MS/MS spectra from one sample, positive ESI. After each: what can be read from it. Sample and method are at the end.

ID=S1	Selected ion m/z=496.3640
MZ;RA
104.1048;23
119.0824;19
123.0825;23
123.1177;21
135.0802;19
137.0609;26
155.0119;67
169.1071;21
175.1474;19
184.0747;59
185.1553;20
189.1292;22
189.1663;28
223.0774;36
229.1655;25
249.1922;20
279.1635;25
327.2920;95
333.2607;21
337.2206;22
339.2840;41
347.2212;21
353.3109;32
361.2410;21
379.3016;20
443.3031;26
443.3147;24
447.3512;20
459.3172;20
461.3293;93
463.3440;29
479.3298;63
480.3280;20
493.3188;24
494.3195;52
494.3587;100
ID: Neutral losses: H2O + NH3 to 461.3293. Low-mass fragments fit 123.1177 C9H15+. RT = 486 s

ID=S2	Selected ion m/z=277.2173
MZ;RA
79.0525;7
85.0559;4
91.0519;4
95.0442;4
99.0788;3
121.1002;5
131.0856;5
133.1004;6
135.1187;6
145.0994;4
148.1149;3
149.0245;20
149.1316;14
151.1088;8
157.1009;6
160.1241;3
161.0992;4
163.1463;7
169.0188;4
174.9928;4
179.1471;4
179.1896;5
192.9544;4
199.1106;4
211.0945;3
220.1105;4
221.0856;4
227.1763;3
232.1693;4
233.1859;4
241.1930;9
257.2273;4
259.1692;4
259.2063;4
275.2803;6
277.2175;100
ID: Best ion formula, uncertain: C18H29O2+. RT = 488 s

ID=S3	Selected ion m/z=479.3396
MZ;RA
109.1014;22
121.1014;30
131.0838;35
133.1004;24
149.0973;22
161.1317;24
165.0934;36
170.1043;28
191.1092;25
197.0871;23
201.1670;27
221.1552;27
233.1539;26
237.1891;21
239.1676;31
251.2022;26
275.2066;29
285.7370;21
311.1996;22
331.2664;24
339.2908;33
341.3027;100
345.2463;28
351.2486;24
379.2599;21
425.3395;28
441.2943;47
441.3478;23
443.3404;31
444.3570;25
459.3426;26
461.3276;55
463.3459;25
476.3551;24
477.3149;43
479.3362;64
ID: Best ion formula, uncertain: C28H47O6+. A better scan would help confirm this. RT = 488 s

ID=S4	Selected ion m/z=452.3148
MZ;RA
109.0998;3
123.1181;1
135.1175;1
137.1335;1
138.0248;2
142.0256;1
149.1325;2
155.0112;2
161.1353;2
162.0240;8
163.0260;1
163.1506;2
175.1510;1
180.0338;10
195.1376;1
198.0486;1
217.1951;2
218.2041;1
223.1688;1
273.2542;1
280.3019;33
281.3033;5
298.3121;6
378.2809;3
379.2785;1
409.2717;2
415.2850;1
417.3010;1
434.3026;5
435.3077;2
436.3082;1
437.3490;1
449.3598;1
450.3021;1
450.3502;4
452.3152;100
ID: Likely formula C22H46NO6P ([M+H]+, ion C22H47NO6P+). Estimated probability 0.89. RT = 489 s.
Assigned peaks: 109.0998 C8H13+; 149.1325 C11H17+; 217.1951 C16H25+; 280.3019 C19H38N+; 298.3121 C19H40NO+; 409.2717 C20H42O6P+ (C2H5N lost); 434.3026 C22H45NO5P+ (H2O lost); 452.3152 C22H47NO6P+ (precursor)

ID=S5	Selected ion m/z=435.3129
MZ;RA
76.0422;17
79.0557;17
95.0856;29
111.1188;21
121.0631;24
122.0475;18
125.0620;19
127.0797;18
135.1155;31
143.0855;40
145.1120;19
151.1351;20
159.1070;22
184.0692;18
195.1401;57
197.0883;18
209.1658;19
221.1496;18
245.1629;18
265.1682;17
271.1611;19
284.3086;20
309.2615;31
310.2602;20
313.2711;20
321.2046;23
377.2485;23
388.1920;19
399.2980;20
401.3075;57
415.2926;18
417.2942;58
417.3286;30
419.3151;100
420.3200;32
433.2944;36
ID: Best ion formula, uncertain: C26H43O5+. A better scan would help confirm this. RT = 489 s

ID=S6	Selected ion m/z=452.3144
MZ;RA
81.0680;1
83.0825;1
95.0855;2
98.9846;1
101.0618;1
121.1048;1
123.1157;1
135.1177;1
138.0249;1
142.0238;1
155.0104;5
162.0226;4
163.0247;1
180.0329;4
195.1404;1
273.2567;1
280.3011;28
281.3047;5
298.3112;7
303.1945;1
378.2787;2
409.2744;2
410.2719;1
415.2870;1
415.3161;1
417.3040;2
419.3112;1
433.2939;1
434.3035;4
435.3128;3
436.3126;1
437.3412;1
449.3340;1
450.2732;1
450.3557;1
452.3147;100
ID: Best ion formula, uncertain: C22H47NO6P+. Estimated probability 0.84. RT = 490 s.
Assigned peaks: 95.0855 C7H11+; 155.0104 C3H8O5P+; 280.3011 C19H38N+; 298.3112 C19H40NO+; 378.2787 C19H41NO4P+ (C3H6O2 lost); 409.2744 C20H42O6P+ (C2H5N lost); 434.3035 C22H45NO5P+ (H2O lost); 452.3147 C22H47NO6P+ (precursor)

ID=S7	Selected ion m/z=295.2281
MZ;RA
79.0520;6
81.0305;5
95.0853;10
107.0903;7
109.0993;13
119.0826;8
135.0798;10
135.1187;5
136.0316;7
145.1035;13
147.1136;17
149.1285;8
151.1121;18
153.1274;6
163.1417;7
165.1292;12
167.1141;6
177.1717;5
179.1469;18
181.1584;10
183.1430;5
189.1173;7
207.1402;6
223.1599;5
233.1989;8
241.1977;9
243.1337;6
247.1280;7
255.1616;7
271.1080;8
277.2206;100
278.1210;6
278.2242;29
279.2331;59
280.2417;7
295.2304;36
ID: Best ion formula, uncertain: C18H31O3+. RT = 491 s

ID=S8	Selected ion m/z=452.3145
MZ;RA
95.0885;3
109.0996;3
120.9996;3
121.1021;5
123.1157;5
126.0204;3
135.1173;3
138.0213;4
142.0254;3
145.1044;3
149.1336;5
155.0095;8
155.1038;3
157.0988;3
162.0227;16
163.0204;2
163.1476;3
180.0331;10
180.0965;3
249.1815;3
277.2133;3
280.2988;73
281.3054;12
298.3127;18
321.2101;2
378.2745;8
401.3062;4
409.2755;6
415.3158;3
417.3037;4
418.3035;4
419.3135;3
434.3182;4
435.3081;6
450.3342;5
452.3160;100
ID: Likely formula C22H46NO6P ([M+H]+, ion C22H47NO6P+). Estimated probability 0.87. RT = 492 s.
Assigned peaks: 109.0996 C8H13+; 121.1021 C9H13+; 123.1157 C9H15+; 135.1173 C10H15+; 149.1336 C11H17+; 155.0095 C3H8O5P+; 280.2988 C19H38N+; 298.3127 C19H40NO+; 378.2745 C19H41NO4P+ (C3H6O2 lost); 409.2755 C20H42O6P+ (C2H5N lost); 452.3160 C22H47NO6P+ (precursor)

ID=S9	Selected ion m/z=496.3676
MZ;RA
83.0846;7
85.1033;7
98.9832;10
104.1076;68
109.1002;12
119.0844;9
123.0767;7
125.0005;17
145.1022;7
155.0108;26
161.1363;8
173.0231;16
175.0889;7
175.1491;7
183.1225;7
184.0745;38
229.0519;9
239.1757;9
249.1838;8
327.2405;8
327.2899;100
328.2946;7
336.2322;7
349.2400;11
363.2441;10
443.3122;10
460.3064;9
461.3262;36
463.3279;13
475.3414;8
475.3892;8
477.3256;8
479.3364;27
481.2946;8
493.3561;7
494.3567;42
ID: Low-mass fragments fit 104.1076 C5H14NO+, 83.0846 C6H11+. Often a marker: 104.1076 (choline); isomers are possible. RT = 492 s

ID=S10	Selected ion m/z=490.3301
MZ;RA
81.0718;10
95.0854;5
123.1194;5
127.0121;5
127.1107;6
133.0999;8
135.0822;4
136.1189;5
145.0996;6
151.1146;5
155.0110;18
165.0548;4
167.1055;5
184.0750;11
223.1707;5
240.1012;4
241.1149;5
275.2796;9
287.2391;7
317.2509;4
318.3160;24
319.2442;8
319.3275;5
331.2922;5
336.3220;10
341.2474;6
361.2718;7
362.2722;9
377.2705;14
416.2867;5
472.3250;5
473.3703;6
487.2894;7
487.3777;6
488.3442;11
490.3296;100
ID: Tentatively the lipid LPE 20:1 (C25H50NO7P, [M+H-H2O]+). A better scan would help confirm this. Estimated probability 0.54. RT = 494 s.
Assigned peaks: 95.0854 C7H11+; 127.1107 C8H15O+; 133.0999 C10H13+; 145.0996 C11H13+; 165.0548 C9H9O3+; 167.1055 C10H15O2+; 223.1707 C14H23O2+; 318.3160 C22H40N+; 361.2718 C23H37O3+; 490.3296 C25H49NO6P+ (precursor)

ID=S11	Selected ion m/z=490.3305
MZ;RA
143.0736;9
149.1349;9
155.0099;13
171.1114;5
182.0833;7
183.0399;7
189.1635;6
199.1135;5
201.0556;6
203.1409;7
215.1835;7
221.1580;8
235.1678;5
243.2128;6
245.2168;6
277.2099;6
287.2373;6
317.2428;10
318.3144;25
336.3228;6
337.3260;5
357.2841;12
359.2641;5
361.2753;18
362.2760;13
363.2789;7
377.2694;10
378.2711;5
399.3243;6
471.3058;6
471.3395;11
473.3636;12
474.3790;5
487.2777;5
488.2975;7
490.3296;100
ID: Tentatively the lipid LPE 20:1 (C25H50NO7P, [M+H-H2O]+). A better scan would help confirm this. Estimated probability 0.53. RT = 495 s.
Assigned peaks: 155.0099 C3H8O5P+; 183.0399 C5H12O5P+; 189.1635 C14H21+; 199.1135 C14H15O+; 201.0556 C12H9O3+; 203.1409 C14H19O+; 235.1678 C15H23O2+; 243.2128 C18H27+; 318.3144 C22H40N+; 336.3228 C22H42NO+; 361.2753 C23H37O3+; 490.3296 C25H49NO6P+ (precursor)

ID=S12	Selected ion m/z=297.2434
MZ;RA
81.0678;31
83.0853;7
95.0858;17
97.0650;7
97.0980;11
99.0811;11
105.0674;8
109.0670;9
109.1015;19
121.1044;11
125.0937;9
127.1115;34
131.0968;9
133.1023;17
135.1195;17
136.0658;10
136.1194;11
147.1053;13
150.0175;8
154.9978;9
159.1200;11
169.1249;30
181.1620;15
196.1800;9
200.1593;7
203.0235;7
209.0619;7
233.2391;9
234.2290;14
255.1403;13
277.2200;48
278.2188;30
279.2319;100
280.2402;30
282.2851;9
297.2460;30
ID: The ion is C18H33O3+. RT = 495 s

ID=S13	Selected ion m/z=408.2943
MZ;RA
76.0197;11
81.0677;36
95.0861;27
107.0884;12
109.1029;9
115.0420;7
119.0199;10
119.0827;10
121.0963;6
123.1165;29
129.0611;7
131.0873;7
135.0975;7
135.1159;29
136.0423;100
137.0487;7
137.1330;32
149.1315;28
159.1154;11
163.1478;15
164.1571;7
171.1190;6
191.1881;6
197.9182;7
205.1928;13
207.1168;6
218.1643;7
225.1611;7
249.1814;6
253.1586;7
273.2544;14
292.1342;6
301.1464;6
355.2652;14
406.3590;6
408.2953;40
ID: Likely formula C24H41NO2S ([M+H]+, ion C24H42NO2S+). Class: Prenol lipids. A better scan would help confirm this. Estimated probability 0.90. RT = 496 s.
Structure candidates for C24H41NO2S [M+H]+, most likely first: 0.26 COC(=O)C(N)CSCC=C(C)CCC=C(C)CCC=C(C)CCC=C(C)C; 0.04 COC(=O)C(CS)NCC=C(C)CCC=C(C)CCC=C(C)CCC=C(C)C; 0.03 COC(=O)C(N)CSC(C=C(C)CCC=C(C)C)CC=C(C)CCC=C(C)C; 0.67 other
Assigned peaks: 95.0861 C7H11+; 109.1029 C8H13+; 123.1165 C9H15+; 131.0873 C7H15S+; 135.1159 C10H15+; 136.0423 C4H10NO2S+; 137.1330 C10H17+; 149.1315 C11H17+; 159.1154 C12H15+; 163.1478 C12H19+; 171.1190 C10H19S+; 205.1928 C15H25+; 207.1168 C16H15+; 355.2652 C21H39O2S+ (C3H3N lost); 408.2953 C24H42NO2S+ (precursor)

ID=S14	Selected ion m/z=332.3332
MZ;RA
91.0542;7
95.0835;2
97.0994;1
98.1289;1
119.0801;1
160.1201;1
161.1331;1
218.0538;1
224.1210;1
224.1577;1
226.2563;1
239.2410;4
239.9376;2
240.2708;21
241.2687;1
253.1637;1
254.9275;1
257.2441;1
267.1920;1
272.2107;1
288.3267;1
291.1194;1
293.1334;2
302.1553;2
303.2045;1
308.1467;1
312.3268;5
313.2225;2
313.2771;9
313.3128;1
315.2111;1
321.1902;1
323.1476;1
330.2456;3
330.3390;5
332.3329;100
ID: [M]+ of C23H42N; a weak lead is Benzyl-dimethyl-tetradecylammonium, CCCCCCCCCCCCCC[N+](C)(C)Cc1ccccc1 or something close to it. Estimated probability 0.61. RT = 496 s.
Structure candidates, most likely first: 0.61 Benzyl-dimethyl-tetradecylammonium, CCCCCCCCCCCCCC[N+](C)(C)Cc1ccccc1 as [M]+; 0.05 N-benzylhexadecan-1-amine, CCCCCCCCCCCCCCCCNCc1ccccc1 as [M+H]+; 0.05 Piptamine(antibiotic), CCCCCCCCCCCCCCCN(C)Cc1ccccc1 as [M+H]+; 0.29 other
Assigned peaks: 91.0542 C7H7+; 97.0994 C7H13+; 161.1331 C12H17+; 240.2708 C16H34N+ (C7H8 lost); 332.3329 C23H42N+ (precursor)

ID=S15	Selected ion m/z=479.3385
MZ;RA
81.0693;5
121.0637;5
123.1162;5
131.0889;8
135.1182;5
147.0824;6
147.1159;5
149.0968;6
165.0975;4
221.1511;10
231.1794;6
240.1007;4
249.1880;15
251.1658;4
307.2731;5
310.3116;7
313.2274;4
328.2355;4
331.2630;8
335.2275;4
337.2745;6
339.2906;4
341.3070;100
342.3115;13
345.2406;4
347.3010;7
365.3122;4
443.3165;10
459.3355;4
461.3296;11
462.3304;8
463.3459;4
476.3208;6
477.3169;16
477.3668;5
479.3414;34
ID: Best ion formula, uncertain: C28H47O6+. A better scan would help confirm this. Estimated probability 0.72. RT = 496 s.
Assigned peaks: 81.0693 C6H9+; 121.0637 C8H9O+; 123.1162 C9H15+; 135.1182 C10H15+; 147.1159 C11H15+; 149.0968 C10H13O+; 221.1511 C14H21O2+; 251.1658 C15H23O3+; 331.2630 C22H35O2+; 337.2745 C21H37O3+; 339.2906 C21H39O3+; 341.3070 C21H41O3+; 345.2406 C22H33O3+; 443.3165 C28H43O4+ (2 H2O lost); 461.3296 C28H45O5+ (H2O lost); 479.3414 C28H47O6+ (precursor)

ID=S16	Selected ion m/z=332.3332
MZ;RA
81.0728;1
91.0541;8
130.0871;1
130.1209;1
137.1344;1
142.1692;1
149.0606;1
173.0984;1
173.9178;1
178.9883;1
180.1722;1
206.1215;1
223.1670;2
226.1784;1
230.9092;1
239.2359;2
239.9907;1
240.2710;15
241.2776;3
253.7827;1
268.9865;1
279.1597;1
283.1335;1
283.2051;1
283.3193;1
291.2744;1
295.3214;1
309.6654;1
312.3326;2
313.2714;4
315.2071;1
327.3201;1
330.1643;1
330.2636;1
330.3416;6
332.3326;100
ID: [M]+ of C23H42N; a weak lead is Benzyl-dimethyl-tetradecylammonium, CCCCCCCCCCCCCC[N+](C)(C)Cc1ccccc1 or something close to it. Class: Benzene and substituted derivatives. Estimated probability 0.61. RT = 497 s.
Structure candidates, most likely first: 0.61 Benzyl-dimethyl-tetradecylammonium, CCCCCCCCCCCCCC[N+](C)(C)Cc1ccccc1 as [M]+; 0.07 Piptamine(antibiotic), CCCCCCCCCCCCCCCN(C)Cc1ccccc1 as [M+H]+; 0.05 N-benzylhexadecan-1-amine, CCCCCCCCCCCCCCCCNCc1ccccc1 as [M+H]+; 0.27 other
Assigned peaks: 91.0541 C7H7+; 240.2710 C16H34N+ (C7H8 lost); 332.3326 C23H42N+ (precursor)

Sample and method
Species: Mus musculus
MS platform: maXis
This injection: genotype: Cd8a knockout; time: 6 months; health: NASH, obesity, CD8KO; antibiotics: none; strain: C57Bl/6; extract: ethanol-water (9:1); treatment: high-fat diet; method: reverse phase C18, ESI positive, maXis Impact HD; material: feces
Project: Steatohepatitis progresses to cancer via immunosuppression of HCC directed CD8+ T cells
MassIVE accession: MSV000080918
